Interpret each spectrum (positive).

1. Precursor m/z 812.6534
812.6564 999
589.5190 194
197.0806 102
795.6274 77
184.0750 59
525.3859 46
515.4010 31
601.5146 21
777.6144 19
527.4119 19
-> Neutral losses: NH3 to 795.6274. Eluted at 568 s.

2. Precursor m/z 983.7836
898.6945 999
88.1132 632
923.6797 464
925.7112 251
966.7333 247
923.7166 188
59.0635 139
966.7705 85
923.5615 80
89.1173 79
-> Ion formula probably C63H103N2O6+. Another ion of the same compound would help confirm this. Eluted at 585 s.
Fragment ions: 88.1132 = C5H14N+; 898.6945 = C58H92NO6+ loss of C5H11N; 923.7166 = C61H95O6+ loss of C2H8N2

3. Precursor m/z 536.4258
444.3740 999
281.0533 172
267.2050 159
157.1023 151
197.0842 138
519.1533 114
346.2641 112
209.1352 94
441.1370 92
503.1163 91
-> Low-mass fragments fit 157.1023 C12H13+. Eluted at 596 s.

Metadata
Organism: Homo sapiens
Run details: material: plasma; clinical group: healthy control; treatment: peak exercise; method: reversed-phase LC-MS, positive mode, QTOF
Title: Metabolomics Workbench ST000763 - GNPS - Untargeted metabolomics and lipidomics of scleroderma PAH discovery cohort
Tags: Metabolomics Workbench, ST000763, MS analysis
